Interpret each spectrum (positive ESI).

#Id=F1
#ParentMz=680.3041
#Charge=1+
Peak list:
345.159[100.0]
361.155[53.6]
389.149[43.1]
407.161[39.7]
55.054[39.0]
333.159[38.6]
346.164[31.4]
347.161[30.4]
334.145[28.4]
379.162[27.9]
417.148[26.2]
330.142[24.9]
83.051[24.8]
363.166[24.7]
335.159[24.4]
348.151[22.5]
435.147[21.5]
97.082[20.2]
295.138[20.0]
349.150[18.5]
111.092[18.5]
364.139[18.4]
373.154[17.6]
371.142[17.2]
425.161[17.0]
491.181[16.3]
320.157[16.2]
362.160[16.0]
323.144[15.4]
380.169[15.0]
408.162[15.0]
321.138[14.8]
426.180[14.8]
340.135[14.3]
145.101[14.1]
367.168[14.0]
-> By mass alone: 145.101 C11H13+, 111.092 C6H11N2+, 55.054 C4H7+. Retention 25.4 min.

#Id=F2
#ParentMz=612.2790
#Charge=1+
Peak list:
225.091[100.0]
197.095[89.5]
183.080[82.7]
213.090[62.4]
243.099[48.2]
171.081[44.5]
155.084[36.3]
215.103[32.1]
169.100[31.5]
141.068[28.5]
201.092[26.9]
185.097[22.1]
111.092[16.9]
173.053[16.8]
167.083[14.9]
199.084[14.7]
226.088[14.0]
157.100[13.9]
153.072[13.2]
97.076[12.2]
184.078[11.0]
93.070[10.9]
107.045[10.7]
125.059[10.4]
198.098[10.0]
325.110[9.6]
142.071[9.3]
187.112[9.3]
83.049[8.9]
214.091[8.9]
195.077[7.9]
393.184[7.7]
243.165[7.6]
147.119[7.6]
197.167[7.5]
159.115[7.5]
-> Likely formula C33H38O10 ([M+NH4]+, ion C33H42NO10+). This scan alone may not settle the call. Retention 25.1 min.

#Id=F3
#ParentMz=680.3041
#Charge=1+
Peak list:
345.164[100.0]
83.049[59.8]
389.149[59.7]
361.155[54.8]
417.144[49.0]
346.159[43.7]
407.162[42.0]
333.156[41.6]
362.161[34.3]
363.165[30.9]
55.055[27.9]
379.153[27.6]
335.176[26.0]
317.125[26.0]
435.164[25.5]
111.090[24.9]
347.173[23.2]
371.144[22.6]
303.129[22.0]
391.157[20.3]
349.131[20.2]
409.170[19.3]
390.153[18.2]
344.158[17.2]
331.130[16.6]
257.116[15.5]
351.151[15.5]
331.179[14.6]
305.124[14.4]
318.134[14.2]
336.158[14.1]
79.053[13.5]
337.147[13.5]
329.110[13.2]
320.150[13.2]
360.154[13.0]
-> By mass alone: 55.055 C4H7+. Retention 25.4 min.

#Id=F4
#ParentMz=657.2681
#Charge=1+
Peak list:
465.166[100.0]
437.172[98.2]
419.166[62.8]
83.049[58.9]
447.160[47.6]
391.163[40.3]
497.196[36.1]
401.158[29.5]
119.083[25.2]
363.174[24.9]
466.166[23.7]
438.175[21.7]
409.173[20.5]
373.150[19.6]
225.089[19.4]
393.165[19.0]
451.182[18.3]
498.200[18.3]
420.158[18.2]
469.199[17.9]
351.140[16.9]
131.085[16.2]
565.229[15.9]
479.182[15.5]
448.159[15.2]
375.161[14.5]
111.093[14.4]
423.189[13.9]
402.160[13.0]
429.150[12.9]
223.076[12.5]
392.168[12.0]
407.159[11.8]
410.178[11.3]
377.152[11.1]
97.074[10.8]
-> By mass alone: 131.085 C10H11+, 83.049 C5H7O+. Retention 25.5 min.

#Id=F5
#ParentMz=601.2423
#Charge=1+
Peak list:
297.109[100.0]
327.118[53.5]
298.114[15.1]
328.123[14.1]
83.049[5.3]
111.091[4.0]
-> Ion formula probably C33H38NaO9+. Another ion of the same compound would help confirm this. Retention 25.2 min.

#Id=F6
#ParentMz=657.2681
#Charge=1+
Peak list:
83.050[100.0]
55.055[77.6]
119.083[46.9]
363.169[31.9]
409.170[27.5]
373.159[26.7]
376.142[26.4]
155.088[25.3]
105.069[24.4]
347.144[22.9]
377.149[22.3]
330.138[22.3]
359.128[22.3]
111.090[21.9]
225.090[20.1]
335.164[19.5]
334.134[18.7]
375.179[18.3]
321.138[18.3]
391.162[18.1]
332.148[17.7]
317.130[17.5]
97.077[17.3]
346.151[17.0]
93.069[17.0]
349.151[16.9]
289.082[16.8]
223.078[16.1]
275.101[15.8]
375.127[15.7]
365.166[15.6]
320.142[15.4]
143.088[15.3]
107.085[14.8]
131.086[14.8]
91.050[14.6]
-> By mass alone: 107.085 C8H11+, 83.050 C5H7O+, 55.055 C4H7+. Retention 25.4 min.

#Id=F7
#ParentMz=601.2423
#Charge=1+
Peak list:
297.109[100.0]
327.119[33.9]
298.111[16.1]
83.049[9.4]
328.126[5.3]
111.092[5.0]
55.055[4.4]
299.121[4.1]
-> By mass alone: 111.092 C6H11N2+, 83.049 C5H7O+. Retention 25.2 min.

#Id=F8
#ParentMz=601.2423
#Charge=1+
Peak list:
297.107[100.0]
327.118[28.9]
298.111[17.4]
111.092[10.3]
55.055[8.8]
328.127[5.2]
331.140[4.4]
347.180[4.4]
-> By mass alone: 111.092 C6H11N2+, 55.055 C4H7+. Retention 25.2 min.

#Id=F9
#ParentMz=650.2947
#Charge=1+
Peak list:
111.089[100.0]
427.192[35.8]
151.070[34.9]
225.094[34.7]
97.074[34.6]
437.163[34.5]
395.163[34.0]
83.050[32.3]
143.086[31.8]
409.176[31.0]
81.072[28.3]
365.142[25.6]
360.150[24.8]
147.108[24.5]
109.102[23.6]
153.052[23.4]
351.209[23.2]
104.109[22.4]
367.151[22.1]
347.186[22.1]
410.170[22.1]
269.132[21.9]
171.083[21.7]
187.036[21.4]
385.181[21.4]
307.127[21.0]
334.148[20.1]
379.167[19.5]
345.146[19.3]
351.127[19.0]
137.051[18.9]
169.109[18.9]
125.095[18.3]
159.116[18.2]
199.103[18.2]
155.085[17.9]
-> By mass alone: 159.116 C12H15+, 155.085 C12H11+, 143.086 C11H11+, 109.102 C8H13+. Retention 25.5 min.

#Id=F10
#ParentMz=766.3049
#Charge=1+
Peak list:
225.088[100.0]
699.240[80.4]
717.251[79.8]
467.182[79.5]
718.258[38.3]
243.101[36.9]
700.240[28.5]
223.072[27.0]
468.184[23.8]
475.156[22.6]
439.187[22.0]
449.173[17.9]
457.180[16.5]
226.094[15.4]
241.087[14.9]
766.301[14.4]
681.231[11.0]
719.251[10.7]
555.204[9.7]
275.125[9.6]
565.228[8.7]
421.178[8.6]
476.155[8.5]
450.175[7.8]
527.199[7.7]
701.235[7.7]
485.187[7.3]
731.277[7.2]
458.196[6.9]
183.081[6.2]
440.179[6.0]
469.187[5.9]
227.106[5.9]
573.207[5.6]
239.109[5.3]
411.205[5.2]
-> Main product ions: 717.251 C39H41O13+, 699.240 C39H39O12+. Ion formula C40H48NO14+; adduct and structure open. Likely class: Prenol lipids. Retention 25.2 min.

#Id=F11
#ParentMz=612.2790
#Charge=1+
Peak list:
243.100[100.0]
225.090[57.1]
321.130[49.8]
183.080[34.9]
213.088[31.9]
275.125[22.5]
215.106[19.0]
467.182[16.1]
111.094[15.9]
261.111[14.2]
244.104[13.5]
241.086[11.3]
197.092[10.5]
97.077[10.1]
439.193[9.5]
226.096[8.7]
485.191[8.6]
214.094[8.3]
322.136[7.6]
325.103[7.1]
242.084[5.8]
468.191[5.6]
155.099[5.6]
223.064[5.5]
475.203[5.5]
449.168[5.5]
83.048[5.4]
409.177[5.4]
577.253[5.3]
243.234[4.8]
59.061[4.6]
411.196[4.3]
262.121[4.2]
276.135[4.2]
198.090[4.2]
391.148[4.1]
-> Likely formula C33H38O10 ([M+NH4]+, ion C33H42NO10+). Retention 25.1 min.

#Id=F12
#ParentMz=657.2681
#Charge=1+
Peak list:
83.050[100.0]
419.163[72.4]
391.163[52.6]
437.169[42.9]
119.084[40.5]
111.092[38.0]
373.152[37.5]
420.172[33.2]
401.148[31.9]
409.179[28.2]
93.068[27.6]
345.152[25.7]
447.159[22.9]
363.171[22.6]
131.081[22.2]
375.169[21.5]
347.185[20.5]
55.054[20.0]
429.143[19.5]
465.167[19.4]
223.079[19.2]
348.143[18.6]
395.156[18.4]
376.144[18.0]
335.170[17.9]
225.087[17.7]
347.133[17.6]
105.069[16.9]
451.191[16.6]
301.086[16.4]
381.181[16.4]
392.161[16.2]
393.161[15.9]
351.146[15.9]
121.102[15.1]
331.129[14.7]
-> By mass alone: 121.102 C9H13+, 111.092 C6H11N2+, 55.054 C4H7+. Retention 25.4 min.

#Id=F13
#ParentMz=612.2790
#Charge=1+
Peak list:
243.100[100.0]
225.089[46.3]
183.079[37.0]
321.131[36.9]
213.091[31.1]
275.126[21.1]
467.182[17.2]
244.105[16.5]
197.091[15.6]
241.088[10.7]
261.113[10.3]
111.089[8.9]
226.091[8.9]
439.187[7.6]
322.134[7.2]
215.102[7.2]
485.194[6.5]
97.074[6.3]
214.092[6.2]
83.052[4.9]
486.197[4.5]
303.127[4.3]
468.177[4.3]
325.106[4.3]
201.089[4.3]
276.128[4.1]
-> Likely formula C33H38O10 ([M+NH4]+, ion C33H42NO10+). Retention 25.1 min.

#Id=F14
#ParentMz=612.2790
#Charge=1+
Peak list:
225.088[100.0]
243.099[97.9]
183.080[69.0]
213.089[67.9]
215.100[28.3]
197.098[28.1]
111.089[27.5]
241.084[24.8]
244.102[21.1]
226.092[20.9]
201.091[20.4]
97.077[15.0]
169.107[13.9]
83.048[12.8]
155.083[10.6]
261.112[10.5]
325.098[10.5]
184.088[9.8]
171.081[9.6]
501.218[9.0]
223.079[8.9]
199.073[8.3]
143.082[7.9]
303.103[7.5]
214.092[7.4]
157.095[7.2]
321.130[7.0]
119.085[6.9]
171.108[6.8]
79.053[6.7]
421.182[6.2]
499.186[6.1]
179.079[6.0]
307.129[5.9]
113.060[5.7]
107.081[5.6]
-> Likely formula C33H38O10 ([M+NH4]+, ion C33H42NO10+). This scan alone may not settle the call. Retention 25.1 min.

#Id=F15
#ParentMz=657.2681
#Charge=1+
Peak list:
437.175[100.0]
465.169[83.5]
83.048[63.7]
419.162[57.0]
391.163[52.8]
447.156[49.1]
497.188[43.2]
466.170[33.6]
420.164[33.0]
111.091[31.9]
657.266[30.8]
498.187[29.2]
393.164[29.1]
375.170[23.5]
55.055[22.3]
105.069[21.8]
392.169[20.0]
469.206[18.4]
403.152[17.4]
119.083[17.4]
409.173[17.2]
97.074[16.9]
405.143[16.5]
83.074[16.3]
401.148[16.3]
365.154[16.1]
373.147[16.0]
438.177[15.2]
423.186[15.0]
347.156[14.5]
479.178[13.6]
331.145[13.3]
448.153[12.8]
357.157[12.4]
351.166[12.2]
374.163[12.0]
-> By mass alone: 111.091 C6H11N2+, 105.069 C8H9+. Retention 25.4 min.

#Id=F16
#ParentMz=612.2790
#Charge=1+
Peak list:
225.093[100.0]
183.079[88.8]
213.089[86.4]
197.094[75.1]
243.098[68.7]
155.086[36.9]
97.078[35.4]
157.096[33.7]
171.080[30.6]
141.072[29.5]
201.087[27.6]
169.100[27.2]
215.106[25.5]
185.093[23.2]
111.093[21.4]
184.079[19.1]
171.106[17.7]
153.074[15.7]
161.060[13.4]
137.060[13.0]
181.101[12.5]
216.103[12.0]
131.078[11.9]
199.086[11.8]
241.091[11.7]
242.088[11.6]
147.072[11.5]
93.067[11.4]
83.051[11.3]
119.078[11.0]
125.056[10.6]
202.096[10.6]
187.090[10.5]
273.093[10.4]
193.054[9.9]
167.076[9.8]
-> Ion formula probably C33H42NO10+. This scan alone may not settle the call. Retention 25.1 min.

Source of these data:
Species: Sarcandra hainanensis
MS platform: 6520B Q-TOF LC/MS
Study design: UPLC-MS/MS profiling of a Sarcandra hainanensis plant extract to discover lindenane sesquiterpenoids. Runs differ only by the precursor m/z range acquired; there is no comparison between experimental groups.
Material: plant extract
Project: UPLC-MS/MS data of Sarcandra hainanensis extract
